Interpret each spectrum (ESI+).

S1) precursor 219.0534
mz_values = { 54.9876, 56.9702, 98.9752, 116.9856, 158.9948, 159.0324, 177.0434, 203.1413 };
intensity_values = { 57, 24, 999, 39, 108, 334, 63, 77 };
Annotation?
Likely metal adduct ion. (p = 0.60). tR 10.0 min.

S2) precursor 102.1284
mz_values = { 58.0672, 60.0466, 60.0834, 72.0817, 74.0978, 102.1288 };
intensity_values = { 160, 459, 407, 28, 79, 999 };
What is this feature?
Ion formula probably C6H16N+. tR 8.4 min.

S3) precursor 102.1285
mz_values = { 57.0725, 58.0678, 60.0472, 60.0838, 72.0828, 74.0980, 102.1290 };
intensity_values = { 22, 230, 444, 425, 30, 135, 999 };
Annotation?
Ion formula probably C6H16N+. Much of the strong signal is not assigned to this ion. tR 9.7 min.

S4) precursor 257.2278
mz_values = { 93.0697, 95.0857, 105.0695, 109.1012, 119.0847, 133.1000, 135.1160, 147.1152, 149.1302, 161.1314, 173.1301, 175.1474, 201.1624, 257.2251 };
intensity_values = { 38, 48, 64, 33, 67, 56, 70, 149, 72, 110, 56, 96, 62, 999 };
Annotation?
Composition C19H29+; not identified further. (p = 1.00). tR 10.6 min.
Ranked candidates: Androstane-3,17-diol, CC12CCC3C(CCC4CC(O)CCC43C)C1CCC2O as [M+H-2H2O]+ 16%; CC12CCCC1C1CC=C3CC(O)CCC3(C)C1CC2 as [M+H-H2O]+ 9%; CC12CCCC=C1CCC1C2CCC2(C)C(O)CCC12 as [M+H-H2O]+ 9%; not listed 66%

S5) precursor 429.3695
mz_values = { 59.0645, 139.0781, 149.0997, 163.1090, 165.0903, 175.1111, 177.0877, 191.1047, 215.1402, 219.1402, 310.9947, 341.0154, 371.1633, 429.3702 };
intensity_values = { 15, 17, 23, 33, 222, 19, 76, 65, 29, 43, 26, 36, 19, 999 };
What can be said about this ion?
Composition C29H49O2+; not identified further. A better scan would help confirm this. tR 9.8 min.

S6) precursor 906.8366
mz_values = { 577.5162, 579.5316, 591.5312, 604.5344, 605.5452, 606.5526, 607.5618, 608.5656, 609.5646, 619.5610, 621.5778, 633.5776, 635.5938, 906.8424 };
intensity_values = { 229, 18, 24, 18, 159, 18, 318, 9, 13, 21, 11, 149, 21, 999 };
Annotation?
Ion formula probably C57H110NO6+. tR 10.9 min.

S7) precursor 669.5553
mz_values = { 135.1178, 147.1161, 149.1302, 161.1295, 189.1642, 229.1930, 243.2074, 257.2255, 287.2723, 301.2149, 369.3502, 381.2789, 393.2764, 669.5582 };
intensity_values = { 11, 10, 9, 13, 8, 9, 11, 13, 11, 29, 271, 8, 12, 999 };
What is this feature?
Tentatively CC(C=CC1=C(C)CCCC1(C)C)=CC=CC(C)=CC(=O)OC1CCC2(C)C(=CCC3C2CCC2(C)C(C(C)CCCC(C)C)CCC32)C1 or a related isomer (C47H72O2, [M+H]+). (p = 0.50). tR 8.9 min.
Ranked candidates for C47H72O2 [M+H]+: CC(C=CC1=C(C)CCCC1(C)C)=CC=CC(C)=CC(=O)OC1CCC2(C)C(=CCC3C2CCC2(C)C(C(C)CCCC(C)C)CCC32)C1 23%; CC(C=CC1=C(C)CCCC1(C)C)=CC=CC(C)=CC(=O)OC1CCC2(C)C(=CCC3C4CC(C(C)CCCC(C)C)CC4(C)CCC32)C1 11%; not listed 66%

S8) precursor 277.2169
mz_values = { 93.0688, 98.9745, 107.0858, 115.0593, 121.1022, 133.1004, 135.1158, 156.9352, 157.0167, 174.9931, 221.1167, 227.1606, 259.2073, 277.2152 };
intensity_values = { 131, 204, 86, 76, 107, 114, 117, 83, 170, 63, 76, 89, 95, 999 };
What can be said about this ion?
Ion formula probably C18H29O2+. tR 9.1 min.

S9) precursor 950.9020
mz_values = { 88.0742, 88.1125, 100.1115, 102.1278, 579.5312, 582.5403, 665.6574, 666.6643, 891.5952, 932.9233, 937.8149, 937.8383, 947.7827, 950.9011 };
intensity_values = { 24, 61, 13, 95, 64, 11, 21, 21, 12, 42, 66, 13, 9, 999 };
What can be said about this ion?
Composition C60H120NO6+; not identified further. Likely class: Glycerolipids. A better scan would help confirm this. (p = 0.92). tR 10.9 min.

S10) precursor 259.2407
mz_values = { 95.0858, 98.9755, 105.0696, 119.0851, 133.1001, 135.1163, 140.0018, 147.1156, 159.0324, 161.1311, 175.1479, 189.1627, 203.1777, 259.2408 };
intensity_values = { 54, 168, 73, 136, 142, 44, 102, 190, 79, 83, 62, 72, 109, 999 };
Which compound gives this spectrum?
Ion formula probably C19H31+. (p = 0.65). tR 10.8 min.
Ranked candidates for C19H32O [M+H-H2O]+: CCCC=CCC=CCC=CC=CC(O)CCCCC (in silico) 7%; CCC=CCC=CC=CC(O)CC=CCCCCCC (in silico) 4%; CCCC=CCC=CC=CC(O)CC=CCCCCC (in silico) 3%; not listed 86%

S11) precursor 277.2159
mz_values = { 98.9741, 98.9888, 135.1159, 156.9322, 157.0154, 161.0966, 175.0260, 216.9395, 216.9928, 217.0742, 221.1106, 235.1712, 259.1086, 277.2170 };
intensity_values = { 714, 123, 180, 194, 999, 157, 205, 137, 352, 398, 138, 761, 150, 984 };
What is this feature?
Composition C18H29O2+; not identified further. A better scan would help confirm this. Much of the strong signal is not assigned to this ion. tR 9.5 min.

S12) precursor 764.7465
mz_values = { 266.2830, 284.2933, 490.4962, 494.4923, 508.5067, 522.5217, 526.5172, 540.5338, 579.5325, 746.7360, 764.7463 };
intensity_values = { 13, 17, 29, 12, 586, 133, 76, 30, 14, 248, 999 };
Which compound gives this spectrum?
Ion formula probably C49H98NO4+. (p = 0.54). tR 9.5 min.

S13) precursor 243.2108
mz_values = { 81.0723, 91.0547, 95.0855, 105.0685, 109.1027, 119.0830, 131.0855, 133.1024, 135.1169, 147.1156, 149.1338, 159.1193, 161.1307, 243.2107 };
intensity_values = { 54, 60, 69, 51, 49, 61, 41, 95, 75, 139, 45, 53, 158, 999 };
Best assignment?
Ion formula probably C18H27+. tR 9.2 min.

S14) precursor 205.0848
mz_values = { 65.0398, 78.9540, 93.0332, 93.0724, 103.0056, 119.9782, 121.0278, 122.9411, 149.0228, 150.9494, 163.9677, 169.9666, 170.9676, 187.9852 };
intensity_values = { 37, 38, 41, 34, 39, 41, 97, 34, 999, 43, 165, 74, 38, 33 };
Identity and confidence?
Likely Monobutyl phthalate, CCCCOC(=O)c1ccccc1C(=O)O or a close isomer (C12H14O4, [M+H-H2O]+). Likely class: Benzene and substituted derivatives. (p = 0.81). tR 11.3 min.
Ranked candidates for C12H14O4 [M+H-H2O]+: Monobutyl phthalate, CCCCOC(=O)c1ccccc1C(=O)O 39%; not listed 61%

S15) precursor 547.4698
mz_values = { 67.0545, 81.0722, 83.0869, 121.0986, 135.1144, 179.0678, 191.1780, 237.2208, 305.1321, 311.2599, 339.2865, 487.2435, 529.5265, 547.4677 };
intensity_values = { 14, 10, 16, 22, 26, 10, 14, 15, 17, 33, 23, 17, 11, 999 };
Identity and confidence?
Ion formula probably C35H63O4+. tR 10.0 min.

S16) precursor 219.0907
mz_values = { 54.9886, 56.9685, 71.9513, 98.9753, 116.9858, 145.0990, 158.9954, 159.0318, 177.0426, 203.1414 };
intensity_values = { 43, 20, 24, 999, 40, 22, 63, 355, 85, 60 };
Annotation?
Likely metal adduct ion. (p = 0.71). tR 9.7 min.

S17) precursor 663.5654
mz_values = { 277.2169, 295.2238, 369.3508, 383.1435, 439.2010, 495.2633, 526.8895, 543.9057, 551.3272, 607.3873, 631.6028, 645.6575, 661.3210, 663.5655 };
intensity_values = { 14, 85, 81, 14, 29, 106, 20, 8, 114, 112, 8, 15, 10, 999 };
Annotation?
Ion formula probably C45H75O3+. A better scan would help confirm this. tR 9.4 min.

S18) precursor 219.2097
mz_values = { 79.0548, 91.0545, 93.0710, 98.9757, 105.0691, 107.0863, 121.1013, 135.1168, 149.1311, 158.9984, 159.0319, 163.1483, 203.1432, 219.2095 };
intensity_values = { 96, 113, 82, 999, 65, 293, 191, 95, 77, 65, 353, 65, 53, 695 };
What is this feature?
Ion formula probably C16H27+. tR 11.0 min.

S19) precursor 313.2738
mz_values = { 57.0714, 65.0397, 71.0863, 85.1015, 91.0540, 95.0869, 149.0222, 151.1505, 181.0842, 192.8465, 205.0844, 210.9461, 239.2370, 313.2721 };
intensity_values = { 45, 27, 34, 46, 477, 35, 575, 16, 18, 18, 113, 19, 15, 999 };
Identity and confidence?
Composition C19H37O3+; not identified further. Possibly formed in the source. tR 8.4 min.

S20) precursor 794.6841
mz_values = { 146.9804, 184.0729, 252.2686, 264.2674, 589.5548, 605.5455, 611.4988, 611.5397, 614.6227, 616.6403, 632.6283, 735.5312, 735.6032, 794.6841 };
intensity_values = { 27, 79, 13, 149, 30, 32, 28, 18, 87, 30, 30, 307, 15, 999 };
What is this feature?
Composition C48H92NO7+; not identified further. Likely class: Sphingolipids. (p = 0.97). tR 8.4 min.

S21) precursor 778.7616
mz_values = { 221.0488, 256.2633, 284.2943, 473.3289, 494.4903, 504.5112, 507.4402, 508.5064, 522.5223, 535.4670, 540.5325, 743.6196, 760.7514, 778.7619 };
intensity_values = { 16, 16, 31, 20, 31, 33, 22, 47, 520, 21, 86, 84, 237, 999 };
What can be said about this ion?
Ion formula probably C50H100NO4+. (p = 0.67). tR 9.7 min.
Ranked candidates for C50H99NO4 [M+H]+: CCCCCCCCCCCCCCCC(=O)NC(COC(=O)CCCCCCCCCCCCCCC)C(O)CCCCCCCCCCCCCCC (in silico) 12%; not listed 88%

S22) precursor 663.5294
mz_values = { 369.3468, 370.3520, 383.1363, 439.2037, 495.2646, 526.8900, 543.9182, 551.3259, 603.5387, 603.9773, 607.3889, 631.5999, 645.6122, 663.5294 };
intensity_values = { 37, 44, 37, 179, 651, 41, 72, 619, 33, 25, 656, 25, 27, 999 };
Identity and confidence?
Composition C39H76KO5+; not identified further. Another ion of the same compound would help confirm this. tR 8.9 min.

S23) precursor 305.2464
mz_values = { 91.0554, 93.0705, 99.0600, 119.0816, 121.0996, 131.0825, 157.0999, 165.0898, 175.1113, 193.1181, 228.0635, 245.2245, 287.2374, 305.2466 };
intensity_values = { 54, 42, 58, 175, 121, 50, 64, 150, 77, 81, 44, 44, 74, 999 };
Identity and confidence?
Composition C20H33O2+; not identified further. tR 9.5 min.

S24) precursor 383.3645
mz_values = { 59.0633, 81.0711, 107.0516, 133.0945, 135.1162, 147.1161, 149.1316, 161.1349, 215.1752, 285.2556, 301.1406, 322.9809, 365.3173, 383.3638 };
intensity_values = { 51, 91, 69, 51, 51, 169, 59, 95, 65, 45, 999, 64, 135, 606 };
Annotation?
Ion formula probably C28H47+. A better scan would help confirm this. tR 9.5 min.

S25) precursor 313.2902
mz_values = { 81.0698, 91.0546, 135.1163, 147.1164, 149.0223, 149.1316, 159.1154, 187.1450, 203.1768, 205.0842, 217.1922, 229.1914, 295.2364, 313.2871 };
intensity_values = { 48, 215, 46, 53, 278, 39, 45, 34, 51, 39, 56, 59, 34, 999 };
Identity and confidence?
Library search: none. No confident formula. By mass alone: 147.1164 C11H15+, 91.0546 C7H7+, 81.0698 C6H9+. Possible markers: 91.0546 (benzyl or tropylium). tR 10.7 min.

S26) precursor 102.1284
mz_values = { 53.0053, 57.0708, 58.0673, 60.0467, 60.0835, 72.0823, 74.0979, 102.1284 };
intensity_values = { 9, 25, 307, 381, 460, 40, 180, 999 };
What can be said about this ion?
Ion formula probably C6H16N+. Much of the strong signal is not assigned to this ion. tR 11.4 min.

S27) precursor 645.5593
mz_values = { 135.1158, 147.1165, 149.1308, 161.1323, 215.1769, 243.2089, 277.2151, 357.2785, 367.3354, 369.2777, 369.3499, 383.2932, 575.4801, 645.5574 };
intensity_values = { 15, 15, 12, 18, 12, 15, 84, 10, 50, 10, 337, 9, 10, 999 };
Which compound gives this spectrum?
A weak lead: CE 18:4, C45H72O2, [M+H]+. (p = 0.59). tR 9.1 min.

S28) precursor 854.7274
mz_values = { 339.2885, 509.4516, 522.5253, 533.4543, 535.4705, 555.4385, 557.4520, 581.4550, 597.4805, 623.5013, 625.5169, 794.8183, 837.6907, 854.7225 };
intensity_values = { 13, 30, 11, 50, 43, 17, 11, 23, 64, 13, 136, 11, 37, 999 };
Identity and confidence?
Ion formula probably C54H96NO6+. Likely class: Glycerolipids. (p = 0.62). tR 9.8 min.

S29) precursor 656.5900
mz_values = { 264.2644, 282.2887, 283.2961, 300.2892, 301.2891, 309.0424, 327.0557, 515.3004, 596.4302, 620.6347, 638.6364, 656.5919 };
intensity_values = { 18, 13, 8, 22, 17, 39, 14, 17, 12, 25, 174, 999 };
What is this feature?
Composition C41H79NNaO3+; not identified further. Another ion of the same compound would help confirm this. tR 8.4 min.

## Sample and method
Organism: Ovis aries
This injection: dose: none; material: plasma; treatment: untreated control
Dataset: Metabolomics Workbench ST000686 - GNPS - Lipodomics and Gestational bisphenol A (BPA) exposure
